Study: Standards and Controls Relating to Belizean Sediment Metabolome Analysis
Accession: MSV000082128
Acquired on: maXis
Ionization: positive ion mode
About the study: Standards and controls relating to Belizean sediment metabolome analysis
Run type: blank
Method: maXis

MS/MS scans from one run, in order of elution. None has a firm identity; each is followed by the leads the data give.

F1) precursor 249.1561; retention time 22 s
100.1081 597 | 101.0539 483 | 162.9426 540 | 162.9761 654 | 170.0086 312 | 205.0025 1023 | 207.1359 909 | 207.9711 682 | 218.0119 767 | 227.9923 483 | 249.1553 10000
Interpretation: Ion formula probably C12H22N2NaO2+. Another ion of the same compound would help confirm this.

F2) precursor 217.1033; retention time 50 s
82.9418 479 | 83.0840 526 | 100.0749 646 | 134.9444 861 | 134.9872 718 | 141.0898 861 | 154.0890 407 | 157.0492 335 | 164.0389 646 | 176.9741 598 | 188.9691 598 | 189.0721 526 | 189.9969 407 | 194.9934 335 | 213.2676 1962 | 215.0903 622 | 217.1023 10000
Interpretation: Losses from the precursor: C2H4 to 189.0721. Low-mass fragments fit 100.0749 C5H10NO+.

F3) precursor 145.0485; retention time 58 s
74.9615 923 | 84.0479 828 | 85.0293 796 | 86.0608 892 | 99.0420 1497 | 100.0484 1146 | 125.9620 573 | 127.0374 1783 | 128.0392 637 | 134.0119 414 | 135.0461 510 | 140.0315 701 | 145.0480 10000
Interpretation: Losses from the precursor: H2O to 127.0374, CH2O2 to 99.0420.

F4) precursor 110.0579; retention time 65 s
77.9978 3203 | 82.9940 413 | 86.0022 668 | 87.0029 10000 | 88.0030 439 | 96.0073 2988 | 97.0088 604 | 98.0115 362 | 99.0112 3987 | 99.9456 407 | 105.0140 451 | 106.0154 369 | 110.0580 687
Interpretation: Ion formula probably C6H8NO+. Some main peaks are unassigned, so the spectrum may be mixed.

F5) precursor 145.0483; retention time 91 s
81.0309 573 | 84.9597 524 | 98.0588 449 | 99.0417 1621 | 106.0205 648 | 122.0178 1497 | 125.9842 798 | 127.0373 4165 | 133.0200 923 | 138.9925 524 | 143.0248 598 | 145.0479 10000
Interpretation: Losses from the precursor: H2O to 127.0373, CH2O2 to 99.0417, CH2O2 + H2O to 81.0309.

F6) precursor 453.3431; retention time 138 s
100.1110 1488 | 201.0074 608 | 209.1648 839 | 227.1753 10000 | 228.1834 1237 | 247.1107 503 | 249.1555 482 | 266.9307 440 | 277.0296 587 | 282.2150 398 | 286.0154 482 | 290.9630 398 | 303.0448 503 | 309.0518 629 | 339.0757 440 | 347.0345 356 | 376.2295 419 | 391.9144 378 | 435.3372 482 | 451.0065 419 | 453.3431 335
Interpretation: Ion formula probably C24H45N4O4+. A better scan would help confirm this.

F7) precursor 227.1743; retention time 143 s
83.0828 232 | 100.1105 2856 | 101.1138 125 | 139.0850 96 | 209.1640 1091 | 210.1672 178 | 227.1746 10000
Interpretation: Ion C12H23N2O2+, likely [M+H]+ of C12H22N2O2; structure open. A better scan would help confirm this. (p = 0.73).
Annotated peaks: 100.1105 C6H14N+ | 209.1640 C12H21N2O+ (loss of H2O) | 227.1746 C12H23N2O2+ (precursor)

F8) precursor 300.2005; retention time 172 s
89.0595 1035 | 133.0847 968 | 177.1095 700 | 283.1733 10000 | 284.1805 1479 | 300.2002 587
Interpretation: Ion formula probably C12H30NO7+. Another ion of the same compound would help confirm this. (p = 0.61).
Annotated peaks: 89.0595 C4H9O2+ | 133.0847 C6H13O3+ | 283.1733 C12H27O7+ (loss of NH3) | 300.2002 C12H30NO7+ (precursor)
